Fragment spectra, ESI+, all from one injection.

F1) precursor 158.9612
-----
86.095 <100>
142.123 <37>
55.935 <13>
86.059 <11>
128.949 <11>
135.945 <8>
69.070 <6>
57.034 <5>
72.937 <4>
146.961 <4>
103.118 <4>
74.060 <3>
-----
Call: Reads as inorganic or metal-containing ion. This scan alone may not settle the call. Estimated probability 0.78. Retention time: 91 s.

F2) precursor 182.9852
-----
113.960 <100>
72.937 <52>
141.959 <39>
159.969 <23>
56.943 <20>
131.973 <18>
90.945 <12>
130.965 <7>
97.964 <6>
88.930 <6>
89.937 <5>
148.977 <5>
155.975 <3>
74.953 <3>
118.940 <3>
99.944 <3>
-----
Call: Reads as inorganic or metal-containing ion. Estimated probability 0.80. Retention time: 92 s.

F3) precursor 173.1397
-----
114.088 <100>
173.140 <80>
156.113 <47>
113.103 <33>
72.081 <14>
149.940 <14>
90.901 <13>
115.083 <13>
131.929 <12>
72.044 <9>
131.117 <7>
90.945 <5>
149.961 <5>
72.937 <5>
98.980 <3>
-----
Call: Ion formula probably C7H17N4O+. Another ion of the same compound would help confirm this. Much of the strong signal is not assigned to this ion. Retention time: 92 s.

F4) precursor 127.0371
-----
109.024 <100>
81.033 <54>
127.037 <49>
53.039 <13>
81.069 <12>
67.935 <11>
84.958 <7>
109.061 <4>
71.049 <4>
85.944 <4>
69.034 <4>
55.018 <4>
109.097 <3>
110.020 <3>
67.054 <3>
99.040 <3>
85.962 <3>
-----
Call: By mass alone: 81.033 C5H5O+. Retention time: 93 s.

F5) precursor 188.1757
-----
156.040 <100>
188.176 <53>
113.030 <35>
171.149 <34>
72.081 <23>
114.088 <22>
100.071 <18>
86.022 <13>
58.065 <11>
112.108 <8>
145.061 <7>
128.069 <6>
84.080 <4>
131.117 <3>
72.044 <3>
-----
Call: Tentatively N8-Acetylspermidine, CC(=O)NCCCCNCCCN (C9H21N3O, [M+H]+). Much of the strong signal is not assigned to this ion. Retention time: 94 s.

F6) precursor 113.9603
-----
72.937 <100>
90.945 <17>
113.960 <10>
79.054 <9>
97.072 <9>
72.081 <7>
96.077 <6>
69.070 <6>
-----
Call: Reads as inorganic or metal-containing ion. This scan alone may not settle the call. Estimated probability 0.78. Retention time: 95 s.

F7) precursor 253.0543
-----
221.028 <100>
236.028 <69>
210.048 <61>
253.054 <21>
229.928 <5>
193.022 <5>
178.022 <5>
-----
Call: Likely formula C7H10N4O5 ([M+Na]+, ion C7H10N4NaO5+). Retention time: 95 s.

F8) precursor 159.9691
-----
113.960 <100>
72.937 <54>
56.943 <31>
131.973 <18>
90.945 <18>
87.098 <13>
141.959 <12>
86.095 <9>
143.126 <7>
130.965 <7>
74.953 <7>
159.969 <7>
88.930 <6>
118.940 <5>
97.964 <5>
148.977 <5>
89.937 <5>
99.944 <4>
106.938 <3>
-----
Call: Reads as inorganic or metal-containing ion. Estimated probability 0.80. Retention time: 95 s.

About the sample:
Source: Caenorhabditis elegans
Mass spectrometer: Q Exactive HF
Method: positive ion mode
Genotype: cest-33 mutant
Material: worm body (endo-metabolome)
Dataset: Modular metabolite assembly in C. elegans depends on carboxylesterases and formation of lysosome-related organelles
Tags: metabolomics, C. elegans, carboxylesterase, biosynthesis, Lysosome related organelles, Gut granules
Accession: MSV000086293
